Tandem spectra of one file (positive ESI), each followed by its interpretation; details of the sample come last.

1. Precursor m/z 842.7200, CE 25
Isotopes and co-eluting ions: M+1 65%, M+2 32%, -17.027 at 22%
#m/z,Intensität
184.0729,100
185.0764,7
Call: Probably SM 44:2;O2, C49H97N2O6P, as [M+H]+. What was isolated is the M+1 isotope of that ion. Confidence 0.75. RT 14.1 min.

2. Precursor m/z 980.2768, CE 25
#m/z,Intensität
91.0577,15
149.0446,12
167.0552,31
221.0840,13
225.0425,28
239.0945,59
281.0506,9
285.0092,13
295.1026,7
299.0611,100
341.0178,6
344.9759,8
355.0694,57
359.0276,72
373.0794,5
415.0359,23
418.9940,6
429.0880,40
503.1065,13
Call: Reads as siloxane background ion. Confidence 0.95. RT 15.0 min.

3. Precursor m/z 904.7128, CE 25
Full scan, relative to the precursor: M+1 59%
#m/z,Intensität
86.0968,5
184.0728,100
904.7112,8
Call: Likely formula C54H98NO7P ([M+H]+, ion C54H99NO7P+). Confidence 0.88. RT 14.3 min.
Peak assignments: 86.0968: C5H12N+; 184.0728: C5H15NO4P+; 904.7112: C54H99NO7P+ (precursor)

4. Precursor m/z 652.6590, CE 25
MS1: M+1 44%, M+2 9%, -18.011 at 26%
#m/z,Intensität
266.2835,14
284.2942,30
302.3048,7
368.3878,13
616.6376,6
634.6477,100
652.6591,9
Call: Composition C42H86NO3+; not identified further. RT 14.6 min.

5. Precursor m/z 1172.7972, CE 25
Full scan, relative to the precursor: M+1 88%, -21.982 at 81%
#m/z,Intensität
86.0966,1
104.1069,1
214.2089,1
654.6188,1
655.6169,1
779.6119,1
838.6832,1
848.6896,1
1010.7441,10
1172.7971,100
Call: Composition C61H115NNaO18+; not identified further. Another ion of the same compound would help confirm this. RT 14.0 min.

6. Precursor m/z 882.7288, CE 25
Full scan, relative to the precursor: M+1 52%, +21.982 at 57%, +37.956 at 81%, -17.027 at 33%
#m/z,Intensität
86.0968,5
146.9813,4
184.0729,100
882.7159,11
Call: Likely formula C52H100NO7P ([M+H]+, ion C52H101NO7P+). Likely class: Glycerophospholipids. Confidence 0.71. RT 14.4 min.
Peak assignments: 86.0968: C5H12N+; 184.0729: C5H15NO4P+

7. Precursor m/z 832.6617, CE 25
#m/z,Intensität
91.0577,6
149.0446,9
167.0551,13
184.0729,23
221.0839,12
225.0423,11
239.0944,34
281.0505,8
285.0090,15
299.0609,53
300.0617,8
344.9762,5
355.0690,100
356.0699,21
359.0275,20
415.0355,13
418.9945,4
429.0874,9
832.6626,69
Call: Reads as siloxane background ion. Confidence 0.95. The spectrum may be mixed. RT 13.5 min.

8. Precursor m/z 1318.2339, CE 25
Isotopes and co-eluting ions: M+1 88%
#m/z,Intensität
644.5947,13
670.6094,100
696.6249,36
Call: Tentative composition C84H162N2NaO6+. Another ion of the same compound would help confirm this. Much of the strong signal is not assigned to this ion. RT 14.2 min.

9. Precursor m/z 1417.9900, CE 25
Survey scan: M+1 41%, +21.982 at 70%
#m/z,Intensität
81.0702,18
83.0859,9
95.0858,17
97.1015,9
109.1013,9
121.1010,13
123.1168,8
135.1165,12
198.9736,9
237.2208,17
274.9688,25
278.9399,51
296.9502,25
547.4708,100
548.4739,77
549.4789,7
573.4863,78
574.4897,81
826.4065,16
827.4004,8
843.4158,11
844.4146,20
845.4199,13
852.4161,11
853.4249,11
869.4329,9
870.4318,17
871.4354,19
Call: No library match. No formula scored well. Fragments with one fitting formula: 135.1165 C10H15+, 123.1168 C9H15+, 121.1010 C9H13+, 109.1013 C8H13+, 97.1015 C7H13+, 95.0858 C7H11+, 83.0859 C6H11+, 81.0702 C6H9+. RT 15.5 min.

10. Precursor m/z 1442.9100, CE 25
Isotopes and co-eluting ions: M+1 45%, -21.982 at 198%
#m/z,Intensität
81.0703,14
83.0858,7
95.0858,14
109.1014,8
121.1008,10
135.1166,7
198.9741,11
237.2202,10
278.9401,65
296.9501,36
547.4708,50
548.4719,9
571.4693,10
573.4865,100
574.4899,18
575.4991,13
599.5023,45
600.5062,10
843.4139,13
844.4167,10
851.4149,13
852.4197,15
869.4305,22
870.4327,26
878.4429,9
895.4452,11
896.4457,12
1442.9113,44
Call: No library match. No formula scored well. Fragments with one fitting formula: 135.1166 C10H15+, 121.1008 C9H13+, 109.1014 C8H13+, 95.0858 C7H11+, 83.0858 C6H11+, 81.0703 C6H9+. RT 15.7 min.

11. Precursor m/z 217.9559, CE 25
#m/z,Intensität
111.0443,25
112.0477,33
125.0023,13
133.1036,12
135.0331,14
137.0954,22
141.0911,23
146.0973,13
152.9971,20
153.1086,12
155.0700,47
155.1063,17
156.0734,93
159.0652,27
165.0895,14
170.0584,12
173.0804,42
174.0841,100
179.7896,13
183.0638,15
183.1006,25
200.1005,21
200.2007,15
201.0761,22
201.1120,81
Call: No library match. No formula scored well. RT 13.8 min.

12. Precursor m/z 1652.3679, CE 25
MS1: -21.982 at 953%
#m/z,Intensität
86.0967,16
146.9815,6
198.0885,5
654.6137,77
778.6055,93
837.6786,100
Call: Tentative composition C94H190N4NaO12P2+. Another ion of the same compound would help confirm this. Much of the strong signal is not assigned to this ion. RT 13.8 min.

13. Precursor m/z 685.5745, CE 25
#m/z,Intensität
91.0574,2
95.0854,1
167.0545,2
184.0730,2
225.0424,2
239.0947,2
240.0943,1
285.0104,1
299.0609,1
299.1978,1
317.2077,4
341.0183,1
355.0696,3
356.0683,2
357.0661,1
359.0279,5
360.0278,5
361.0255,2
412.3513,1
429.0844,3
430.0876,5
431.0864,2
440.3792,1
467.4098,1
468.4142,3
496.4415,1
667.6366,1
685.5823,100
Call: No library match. No formula scored well. Fragments with one fitting formula: 95.0854 C7H11+. The spectrum may be mixed. RT 14.5 min.

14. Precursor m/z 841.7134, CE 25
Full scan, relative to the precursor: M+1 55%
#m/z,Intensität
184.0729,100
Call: Probably SM 44:2;O2, C49H97N2O6P, as [M+H]+. Confidence 0.86. RT 13.8 min.
Peak assignments: 184.0729: C5H15NO4P+

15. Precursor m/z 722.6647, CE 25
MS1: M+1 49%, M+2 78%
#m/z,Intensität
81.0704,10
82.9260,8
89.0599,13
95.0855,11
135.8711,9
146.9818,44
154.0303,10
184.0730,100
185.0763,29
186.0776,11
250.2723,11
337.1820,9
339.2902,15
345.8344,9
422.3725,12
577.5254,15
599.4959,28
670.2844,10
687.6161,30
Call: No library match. No formula scored well. Fragments with one fitting formula: 95.0855 C7H11+, 89.0599 C4H9O2+, 81.0704 C6H9+. RT 14.9 min.

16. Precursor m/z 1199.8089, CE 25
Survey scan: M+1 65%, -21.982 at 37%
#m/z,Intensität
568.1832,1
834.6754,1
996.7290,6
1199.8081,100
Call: Tentatively CCCCCCCCCCCCCC=CC(O)C(COC1OC(CO)C(OC2OC(CO)C(O)C(OC3OC(CO)C(O)C(O)C3NC(C)=O)C2O)C(O)C1O)NC(=O)CCCCCCCCCCCCCCCCCCCCCCC or a related isomer (C62H116N2O18, [M+Na]+). Confidence 0.51. RT 13.5 min.

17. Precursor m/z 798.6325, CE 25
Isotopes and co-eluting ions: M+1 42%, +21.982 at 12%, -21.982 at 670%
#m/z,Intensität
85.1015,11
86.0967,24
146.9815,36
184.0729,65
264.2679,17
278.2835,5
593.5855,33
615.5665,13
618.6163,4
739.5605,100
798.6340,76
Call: Likely formula C44H90NO7P ([M+Na]+, ion C44H90NNaO7P+). Likely class: Glycerophospholipids. Confidence 0.75. RT 13.5 min.
Peak assignments: 85.1015: C6H13+; 86.0967: C5H12N+; 146.9815: C2H5NaO4P+; 264.2679: C18H34N+; 278.2835: C19H36N+; 593.5855: C39H77O3+; 618.6163: C39H81NNaO2+; 739.5605: C41H81NaO7P+; 798.6340: C44H90NNaO7P+ (precursor)

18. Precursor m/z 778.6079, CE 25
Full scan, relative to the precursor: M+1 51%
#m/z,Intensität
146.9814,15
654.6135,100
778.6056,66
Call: Tentative composition C44H86NNaO6P+. Another ion of the same compound would help confirm this. RT 13.9 min.

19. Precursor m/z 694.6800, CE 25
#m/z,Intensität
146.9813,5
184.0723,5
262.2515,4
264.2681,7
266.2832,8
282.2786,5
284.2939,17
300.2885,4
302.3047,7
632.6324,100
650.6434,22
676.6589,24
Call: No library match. Tentative formulas, best first: C43H88N3O3+ 0.27. RT 14.5 min.

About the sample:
Sample origin: Homo sapiens
Mass spectrometer: ABI Sciex 6600 TripleTOF
Study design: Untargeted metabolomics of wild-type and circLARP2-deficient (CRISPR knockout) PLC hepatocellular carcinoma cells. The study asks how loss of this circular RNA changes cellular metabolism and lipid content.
Genotype: circLARP2 knockout
Material: Cultured cells
Strain: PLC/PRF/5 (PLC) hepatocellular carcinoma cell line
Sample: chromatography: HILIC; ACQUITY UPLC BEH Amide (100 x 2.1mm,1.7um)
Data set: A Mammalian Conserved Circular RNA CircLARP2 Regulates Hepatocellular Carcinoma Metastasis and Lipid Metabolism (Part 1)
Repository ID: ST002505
